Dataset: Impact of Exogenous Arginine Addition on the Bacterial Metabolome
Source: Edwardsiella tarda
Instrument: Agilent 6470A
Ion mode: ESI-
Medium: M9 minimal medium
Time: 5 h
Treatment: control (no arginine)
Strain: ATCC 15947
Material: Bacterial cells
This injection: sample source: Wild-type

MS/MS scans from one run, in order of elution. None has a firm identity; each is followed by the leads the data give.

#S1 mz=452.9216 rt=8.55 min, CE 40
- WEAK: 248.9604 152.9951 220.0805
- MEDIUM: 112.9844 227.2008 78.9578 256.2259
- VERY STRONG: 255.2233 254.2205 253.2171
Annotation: Reads as inorganic or metal-containing ion. A better scan would help confirm this. Estimated probability 0.78. The spectrum may be mixed.

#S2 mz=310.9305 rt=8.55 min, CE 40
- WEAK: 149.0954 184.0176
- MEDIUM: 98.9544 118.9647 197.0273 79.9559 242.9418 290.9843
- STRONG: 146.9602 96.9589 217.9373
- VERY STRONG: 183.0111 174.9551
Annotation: Reads as inorganic or metal-containing ion. Estimated probability 0.80. The spectrum may be mixed.

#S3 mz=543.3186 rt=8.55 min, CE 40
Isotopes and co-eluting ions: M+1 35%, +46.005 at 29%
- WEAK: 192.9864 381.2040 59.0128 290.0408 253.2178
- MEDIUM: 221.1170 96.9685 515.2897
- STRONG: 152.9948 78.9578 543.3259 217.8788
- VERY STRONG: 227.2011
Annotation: Tentative formulas, best first: C27H48N2O7P-, score 0.29.

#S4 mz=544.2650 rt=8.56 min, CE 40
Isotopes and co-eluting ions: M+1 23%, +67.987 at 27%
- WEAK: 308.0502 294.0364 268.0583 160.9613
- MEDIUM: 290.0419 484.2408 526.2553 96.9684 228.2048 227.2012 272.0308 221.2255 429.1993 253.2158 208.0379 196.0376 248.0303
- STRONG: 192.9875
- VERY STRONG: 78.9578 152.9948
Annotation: Likely the lipid LPS 18:1 (C24H46NO9P, [M+Na-2H]-). This ion alone may not settle the call. Estimated probability 0.87.

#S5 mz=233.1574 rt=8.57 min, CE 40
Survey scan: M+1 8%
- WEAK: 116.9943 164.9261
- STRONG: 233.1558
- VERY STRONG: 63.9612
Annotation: Tentative formulas, best first: C12H25O2S-, score 0.30.

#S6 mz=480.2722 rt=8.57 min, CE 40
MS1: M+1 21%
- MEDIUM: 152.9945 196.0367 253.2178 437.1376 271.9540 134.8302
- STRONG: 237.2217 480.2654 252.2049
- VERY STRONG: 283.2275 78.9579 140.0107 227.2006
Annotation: Likely formula C22H44NO8P ([M-H]-, ion C22H43NO8P-). Class: Glycerophospholipids. Estimated probability 0.96.

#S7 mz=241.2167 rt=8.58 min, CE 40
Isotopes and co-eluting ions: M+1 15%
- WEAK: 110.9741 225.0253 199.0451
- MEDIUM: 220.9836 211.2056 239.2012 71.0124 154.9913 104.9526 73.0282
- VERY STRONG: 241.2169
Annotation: Likely formula C15H30O2 ([M-H]-, ion C15H29O2-).

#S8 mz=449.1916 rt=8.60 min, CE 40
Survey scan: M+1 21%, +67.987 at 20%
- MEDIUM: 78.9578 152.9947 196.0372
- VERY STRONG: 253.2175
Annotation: Likely the lipid LPA 14:0 (C17H35O7P, [M-H+HCOONa]-). This ion alone may not settle the call. Estimated probability 0.75.
